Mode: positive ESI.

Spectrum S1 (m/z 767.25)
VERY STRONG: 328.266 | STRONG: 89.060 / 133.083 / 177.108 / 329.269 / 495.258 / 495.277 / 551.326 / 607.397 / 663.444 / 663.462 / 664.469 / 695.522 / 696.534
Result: Low-mass fragments fit 89.060 C4H9O2+. Retention time: 21.6 min.

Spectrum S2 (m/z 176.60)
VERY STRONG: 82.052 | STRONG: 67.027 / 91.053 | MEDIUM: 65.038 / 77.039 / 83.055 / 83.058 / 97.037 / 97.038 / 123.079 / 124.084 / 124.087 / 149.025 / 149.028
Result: No confident match or formula. Retention time: 21.8 min.

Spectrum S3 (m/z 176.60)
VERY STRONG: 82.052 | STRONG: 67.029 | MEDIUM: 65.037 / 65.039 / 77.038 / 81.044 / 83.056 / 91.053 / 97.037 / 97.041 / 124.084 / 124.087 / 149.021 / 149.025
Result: Unassigned. Retention time: 21.8 min.

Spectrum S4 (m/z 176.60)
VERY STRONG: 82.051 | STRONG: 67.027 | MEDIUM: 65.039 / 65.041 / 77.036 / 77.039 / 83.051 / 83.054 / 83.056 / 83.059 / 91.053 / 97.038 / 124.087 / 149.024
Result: Not annotated. Retention time: 21.9 min.

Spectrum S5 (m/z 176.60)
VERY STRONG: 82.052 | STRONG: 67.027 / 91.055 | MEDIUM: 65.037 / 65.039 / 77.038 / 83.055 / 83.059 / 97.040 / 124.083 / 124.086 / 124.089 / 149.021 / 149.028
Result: No annotation. Retention time: 21.9 min.

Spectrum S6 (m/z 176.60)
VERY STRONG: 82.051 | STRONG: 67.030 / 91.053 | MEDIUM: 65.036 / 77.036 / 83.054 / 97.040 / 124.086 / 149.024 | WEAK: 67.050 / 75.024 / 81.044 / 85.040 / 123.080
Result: No annotation. Retention time: 21.6 min.

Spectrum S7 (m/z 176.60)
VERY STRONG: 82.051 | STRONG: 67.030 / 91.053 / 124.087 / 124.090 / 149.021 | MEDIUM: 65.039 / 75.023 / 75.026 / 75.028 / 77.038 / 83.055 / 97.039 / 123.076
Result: No annotation. Retention time: 21.9 min.

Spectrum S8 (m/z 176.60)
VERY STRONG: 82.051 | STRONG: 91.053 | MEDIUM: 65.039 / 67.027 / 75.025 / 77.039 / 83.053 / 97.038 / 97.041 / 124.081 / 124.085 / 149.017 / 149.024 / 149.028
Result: Not annotated. Retention time: 21.6 min.

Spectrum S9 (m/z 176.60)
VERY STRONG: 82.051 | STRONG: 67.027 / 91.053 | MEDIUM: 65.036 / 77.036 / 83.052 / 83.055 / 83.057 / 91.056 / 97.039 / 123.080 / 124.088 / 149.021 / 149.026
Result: Unassigned. Retention time: 22.0 min.

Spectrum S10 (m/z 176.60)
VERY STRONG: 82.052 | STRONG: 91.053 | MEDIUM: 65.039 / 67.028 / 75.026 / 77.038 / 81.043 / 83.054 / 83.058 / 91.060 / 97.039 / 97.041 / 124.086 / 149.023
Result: No annotation. Retention time: 22.1 min.

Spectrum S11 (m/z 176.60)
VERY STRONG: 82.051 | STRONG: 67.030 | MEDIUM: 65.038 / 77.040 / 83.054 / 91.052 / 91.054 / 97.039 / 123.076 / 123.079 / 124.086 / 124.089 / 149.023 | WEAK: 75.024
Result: Unknown. Retention time: 21.7 min.

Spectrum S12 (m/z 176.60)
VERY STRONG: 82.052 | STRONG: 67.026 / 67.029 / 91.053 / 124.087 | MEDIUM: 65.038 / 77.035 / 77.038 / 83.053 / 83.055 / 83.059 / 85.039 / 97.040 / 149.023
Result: No annotation. Retention time: 21.8 min.

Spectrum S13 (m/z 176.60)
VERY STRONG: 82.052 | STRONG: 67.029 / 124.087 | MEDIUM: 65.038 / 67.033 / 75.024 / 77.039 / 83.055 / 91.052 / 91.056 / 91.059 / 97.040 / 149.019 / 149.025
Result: Unassigned. Retention time: 22.2 min.

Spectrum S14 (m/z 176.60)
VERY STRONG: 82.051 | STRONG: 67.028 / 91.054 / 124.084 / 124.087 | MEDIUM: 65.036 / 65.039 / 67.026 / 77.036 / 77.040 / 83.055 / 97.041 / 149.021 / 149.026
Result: No annotation. Retention time: 21.7 min.

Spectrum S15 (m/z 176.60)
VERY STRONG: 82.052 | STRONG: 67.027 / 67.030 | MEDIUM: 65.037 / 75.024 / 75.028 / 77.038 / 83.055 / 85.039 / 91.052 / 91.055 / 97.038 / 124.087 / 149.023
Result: No confident match or formula. Retention time: 22.0 min.

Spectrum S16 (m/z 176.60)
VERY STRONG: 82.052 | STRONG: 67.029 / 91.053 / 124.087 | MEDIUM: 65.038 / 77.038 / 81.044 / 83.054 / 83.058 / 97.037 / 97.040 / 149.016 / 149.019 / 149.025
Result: Unassigned. Retention time: 22.1 min.

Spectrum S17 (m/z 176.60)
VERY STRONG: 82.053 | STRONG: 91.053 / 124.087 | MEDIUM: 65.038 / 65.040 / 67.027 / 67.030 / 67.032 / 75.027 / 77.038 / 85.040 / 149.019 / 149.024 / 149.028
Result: No annotation. Retention time: 21.7 min.

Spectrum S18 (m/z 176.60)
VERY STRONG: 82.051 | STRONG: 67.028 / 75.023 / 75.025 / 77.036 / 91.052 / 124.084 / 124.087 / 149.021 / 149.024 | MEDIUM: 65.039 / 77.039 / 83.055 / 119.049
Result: Not annotated. Retention time: 21.6 min.

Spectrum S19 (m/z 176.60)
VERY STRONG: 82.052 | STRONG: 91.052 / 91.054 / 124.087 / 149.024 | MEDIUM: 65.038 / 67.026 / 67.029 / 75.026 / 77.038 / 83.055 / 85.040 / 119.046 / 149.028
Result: Unassigned. Retention time: 21.7 min.

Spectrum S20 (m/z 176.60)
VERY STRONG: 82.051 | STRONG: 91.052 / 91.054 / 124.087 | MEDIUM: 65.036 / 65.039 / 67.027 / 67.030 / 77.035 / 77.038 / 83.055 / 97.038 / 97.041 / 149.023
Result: Unknown. Retention time: 21.9 min.

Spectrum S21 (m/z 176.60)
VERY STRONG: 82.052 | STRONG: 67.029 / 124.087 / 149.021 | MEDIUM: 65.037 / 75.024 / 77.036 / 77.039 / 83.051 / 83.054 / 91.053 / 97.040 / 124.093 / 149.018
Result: No confident match or formula. Retention time: 22.1 min.

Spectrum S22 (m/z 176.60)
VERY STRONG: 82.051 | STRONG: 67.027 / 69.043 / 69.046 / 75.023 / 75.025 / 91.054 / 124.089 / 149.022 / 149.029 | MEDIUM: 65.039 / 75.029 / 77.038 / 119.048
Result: Unknown. Retention time: 21.6 min.

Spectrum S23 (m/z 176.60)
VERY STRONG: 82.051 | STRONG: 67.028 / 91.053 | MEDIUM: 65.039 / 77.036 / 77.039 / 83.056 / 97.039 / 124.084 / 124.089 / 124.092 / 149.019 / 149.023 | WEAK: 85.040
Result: Not annotated. Retention time: 22.0 min.

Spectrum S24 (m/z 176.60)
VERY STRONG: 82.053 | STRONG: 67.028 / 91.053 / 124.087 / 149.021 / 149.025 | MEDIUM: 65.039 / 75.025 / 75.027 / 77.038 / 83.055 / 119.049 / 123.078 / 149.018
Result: No annotation. Retention time: 21.8 min.

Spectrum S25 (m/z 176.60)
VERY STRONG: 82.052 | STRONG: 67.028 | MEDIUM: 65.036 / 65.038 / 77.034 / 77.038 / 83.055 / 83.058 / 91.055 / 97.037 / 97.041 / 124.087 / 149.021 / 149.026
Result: Unassigned. Retention time: 22.1 min.

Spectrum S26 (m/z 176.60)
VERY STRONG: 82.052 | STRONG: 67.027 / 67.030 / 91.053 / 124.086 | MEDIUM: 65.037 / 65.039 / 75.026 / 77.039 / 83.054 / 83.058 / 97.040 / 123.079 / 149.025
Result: Unknown. Retention time: 22.2 min.

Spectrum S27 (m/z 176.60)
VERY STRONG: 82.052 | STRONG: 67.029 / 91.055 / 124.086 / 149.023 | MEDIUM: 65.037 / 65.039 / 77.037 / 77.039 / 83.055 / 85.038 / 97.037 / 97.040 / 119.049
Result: Unassigned. Retention time: 22.1 min.

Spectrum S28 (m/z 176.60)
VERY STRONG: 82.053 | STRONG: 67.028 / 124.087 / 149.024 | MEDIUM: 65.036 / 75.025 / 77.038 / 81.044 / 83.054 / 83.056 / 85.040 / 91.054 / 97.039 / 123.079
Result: No confident match or formula. Retention time: 21.7 min.

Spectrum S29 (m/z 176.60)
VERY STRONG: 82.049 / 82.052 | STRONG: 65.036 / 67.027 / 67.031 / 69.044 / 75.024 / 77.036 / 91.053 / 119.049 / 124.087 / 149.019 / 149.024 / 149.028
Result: Unassigned. Retention time: 21.6 min.

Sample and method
Source given for the study: Water
Preparation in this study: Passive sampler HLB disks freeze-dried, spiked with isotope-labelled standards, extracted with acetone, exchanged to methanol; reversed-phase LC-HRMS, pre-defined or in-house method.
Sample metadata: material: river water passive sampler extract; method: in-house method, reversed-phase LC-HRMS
